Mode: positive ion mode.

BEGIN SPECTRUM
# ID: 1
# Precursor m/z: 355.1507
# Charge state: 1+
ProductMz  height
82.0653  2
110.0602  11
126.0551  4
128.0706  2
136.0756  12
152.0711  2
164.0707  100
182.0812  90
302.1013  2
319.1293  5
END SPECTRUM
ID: Formula candidates: C16H23N2O7+, score 0.87. The first would be C16H22N2O7 as [M+H]+. If C16H23N2O7+: fragment formulas: 319.1293 C16H19N2O5+, 182.0812 C9H12NO3+, 164.0707 C9H10NO2+, 136.0756 C8H10NO+, 126.0551 C6H8NO2+, 110.0602 C6H8NO+. Retention time: 42 s.

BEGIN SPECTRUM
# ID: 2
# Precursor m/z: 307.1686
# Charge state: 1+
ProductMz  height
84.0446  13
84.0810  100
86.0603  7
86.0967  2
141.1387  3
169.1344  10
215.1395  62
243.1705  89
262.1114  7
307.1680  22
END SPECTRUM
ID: Formula candidates: C13H27N2O4S+, score 0.78. The first would be C13H26N2O4S as [M+H]+. If C13H27N2O4S+: fragments: 262.1114 C11H20NO4S+, 243.1705 C12H23N2O3+, 215.1395 C10H19N2O3+, 169.1344 C9H17N2O+, 86.0603 C4H8NO+, 84.0810 C5H10N+, 84.0446 C4H6NO+. Retention time: 61 s.

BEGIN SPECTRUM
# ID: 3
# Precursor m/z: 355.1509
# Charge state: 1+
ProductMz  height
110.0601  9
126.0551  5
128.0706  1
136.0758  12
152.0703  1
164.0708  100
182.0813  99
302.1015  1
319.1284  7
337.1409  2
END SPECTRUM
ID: Formula candidates: C16H23N2O7+, score 0.72. The first would be C16H22N2O7 as [M+H]+. If C16H23N2O7+: assigned ions: 319.1284 C16H19N2O5+, 182.0813 C9H12NO3+, 164.0708 C9H10NO2+, 136.0758 C8H10NO+, 126.0551 C6H8NO2+, 110.0601 C6H8NO+. Retention time: 52 s.

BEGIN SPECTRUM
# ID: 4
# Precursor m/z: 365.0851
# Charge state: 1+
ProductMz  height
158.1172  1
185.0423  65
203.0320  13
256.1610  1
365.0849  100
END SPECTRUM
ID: Ion formula probably C15H18NaO9+. Confidence 0.81. Retention time: 82 s.
Peaks: 185.0423 C6H10NaO5+ | 203.0320 C9H8NaO4+ | 365.0849 precursor

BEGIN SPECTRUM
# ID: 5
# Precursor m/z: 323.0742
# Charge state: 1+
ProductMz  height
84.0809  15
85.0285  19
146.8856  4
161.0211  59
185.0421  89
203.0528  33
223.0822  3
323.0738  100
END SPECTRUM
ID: Neutral losses: C6H10O5 to 161.0211. By mass alone: 85.0285 C4H5O2+, 84.0809 C5H10N+. Commonly read as 84.0809 (lysine or pipecolate immonium), though other structures fit. Retention time: 80 s.

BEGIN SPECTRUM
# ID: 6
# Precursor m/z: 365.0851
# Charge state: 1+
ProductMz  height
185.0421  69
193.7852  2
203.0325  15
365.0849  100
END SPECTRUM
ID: C15H18NaO9+; most likely C15H18O9 as [M+Na]+. No structure assigned. Confidence 0.71. Retention time: 71 s.
Peaks: 185.0421 C6H10NaO5+ | 203.0325 C9H8NaO4+ | 365.0849 precursor
Structure candidates for C15H18O9 [M+Na]+, most likely first: Caffeic acid 3-glucoside, O=C(O)C=Cc1ccc(O)c(OC2OC(CO)C(O)C(O)C2O)c1, p=0.28 | Glucocaffeic acid, O=C(O)C=Cc1ccc(OC2OC(CO)C(O)C(O)C2O)c(O)c1, p=0.05 | O=C(O)C(=Cc1ccc(O)cc1)OC1OC(CO)C(O)C(O)C1O, p=0.04 | not listed, p=0.63

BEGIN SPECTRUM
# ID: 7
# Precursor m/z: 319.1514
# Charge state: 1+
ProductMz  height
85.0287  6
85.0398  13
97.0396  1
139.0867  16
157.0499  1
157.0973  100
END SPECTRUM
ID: Ion formula probably C13H23N2O7+. Confidence 0.64. Retention time: 41 s.
Peaks: 85.0287 C4H5O2+ | 85.0398 C3H5N2O+ | 139.0867 C7H11N2O+ | 157.0973 C7H13N2O2+

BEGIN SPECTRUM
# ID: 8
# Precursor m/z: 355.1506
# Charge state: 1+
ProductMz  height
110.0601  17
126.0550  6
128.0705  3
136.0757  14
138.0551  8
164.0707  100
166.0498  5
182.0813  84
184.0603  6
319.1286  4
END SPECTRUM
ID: Formula candidates: C16H23N2O7+, score 0.81. The first would be C16H22N2O7 as [M+H]+. If C16H23N2O7+: peaks explained: 319.1286 C16H19N2O5+, 184.0603 C8H10NO4+, 182.0813 C9H12NO3+, 166.0498 C8H8NO3+, 164.0707 C9H10NO2+, 138.0551 C7H8NO2+, 136.0757 C8H10NO+, 126.0550 C6H8NO2+, 110.0601 C6H8NO+. Retention time: 32 s.

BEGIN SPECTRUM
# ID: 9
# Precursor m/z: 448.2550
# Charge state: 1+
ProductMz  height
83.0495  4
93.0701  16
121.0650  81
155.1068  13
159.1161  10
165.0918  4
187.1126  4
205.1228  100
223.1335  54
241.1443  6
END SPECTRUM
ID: Ion formula probably C21H38NO9+. Confidence 0.60. Retention time: 82 s.
Peaks: 83.0495 C5H7O+ | 93.0701 C7H9+ | 121.0650 C8H9O+ | 155.1068 C9H15O2+ | 159.1161 C12H15+ | 187.1126 C13H15O+ | 205.1228 C13H17O2+ | 223.1335 C13H19O3+ | 241.1443 C13H21O4+

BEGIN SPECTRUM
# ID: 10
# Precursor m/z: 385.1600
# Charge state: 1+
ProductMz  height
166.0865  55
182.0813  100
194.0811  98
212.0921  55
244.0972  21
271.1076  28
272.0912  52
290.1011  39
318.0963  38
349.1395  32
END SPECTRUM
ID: Neutral losses: 2 H2O to 349.1395, C8H13NO5 to 182.0813. Formula candidates: C17H25N2O8+, score 0.13. Retention time: 34 s.

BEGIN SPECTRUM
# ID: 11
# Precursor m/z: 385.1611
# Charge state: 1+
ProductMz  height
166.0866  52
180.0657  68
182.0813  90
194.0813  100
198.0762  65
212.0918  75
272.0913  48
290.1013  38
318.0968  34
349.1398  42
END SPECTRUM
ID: Neutral losses: 2 H2O to 349.1398, C8H13NO5 to 182.0813. Formula candidates: C17H25N2O8+, score 0.69. If C17H25N2O8+: fragment formulas: 349.1398 C17H21N2O6+, 318.0968 C16H16NO6+, 290.1013 C15H16NO5+, 272.0913 C15H14NO4+, 212.0918 C10H14NO4+, 198.0762 C9H12NO4+, 194.0813 C10H12NO3+, 182.0813 C9H12NO3+, 180.0657 C9H10NO3+, 166.0866 C9H12NO2+. Retention time: 44 s.

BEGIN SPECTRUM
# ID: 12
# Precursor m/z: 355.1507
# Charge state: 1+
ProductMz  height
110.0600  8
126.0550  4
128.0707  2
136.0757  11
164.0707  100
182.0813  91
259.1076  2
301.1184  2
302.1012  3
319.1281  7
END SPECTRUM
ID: Formula candidates: C16H23N2O7+, score 0.85. The first would be C16H22N2O7 as [M+H]+. If C16H23N2O7+: main product ions: 319.1281 C16H19N2O5+, 182.0813 C9H12NO3+, 164.0707 C9H10NO2+, 136.0757 C8H10NO+, 126.0550 C6H8NO2+, 110.0600 C6H8NO+. Retention time: 47 s.

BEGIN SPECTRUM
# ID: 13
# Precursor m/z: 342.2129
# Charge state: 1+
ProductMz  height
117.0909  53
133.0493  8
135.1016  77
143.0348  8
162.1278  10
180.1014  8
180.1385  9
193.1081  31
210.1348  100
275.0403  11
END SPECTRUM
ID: By mass alone: 135.1016 C6H15O3+, 117.0909 C6H13O2+. Retention time: 37 s.

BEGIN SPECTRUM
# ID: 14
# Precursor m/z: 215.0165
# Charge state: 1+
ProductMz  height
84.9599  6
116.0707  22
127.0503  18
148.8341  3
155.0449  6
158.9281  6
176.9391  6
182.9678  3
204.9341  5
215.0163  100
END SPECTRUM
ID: Reads as inorganic or metal-containing ion. This scan alone may not settle the call. Confidence 0.78. Retention time: 36 s.

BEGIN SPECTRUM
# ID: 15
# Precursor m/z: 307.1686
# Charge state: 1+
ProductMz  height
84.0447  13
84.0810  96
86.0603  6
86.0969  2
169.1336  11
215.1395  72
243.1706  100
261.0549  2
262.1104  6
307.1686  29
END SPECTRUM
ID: Formula candidates: C13H27N2O4S+, score 0.78. The first would be C13H26N2O4S as [M+H]+. If C13H27N2O4S+: fragment formulas: 262.1104 C11H20NO4S+, 243.1706 C12H23N2O3+, 215.1395 C10H19N2O3+, 169.1336 C9H17N2O+, 86.0603 C4H8NO+, 84.0810 C5H10N+, 84.0447 C4H6NO+. Retention time: 72 s.

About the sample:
Source: Cucumis melo
Acquired on: q-exactive
Study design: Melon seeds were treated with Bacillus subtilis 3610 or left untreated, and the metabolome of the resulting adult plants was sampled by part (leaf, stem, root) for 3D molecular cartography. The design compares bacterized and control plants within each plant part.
Treatment: seed bacterization with Bacillus subtilis 3610
Material: leaf
Time: 45 days plant
Project: Bacterized plants 2 - control and 3610
Accession: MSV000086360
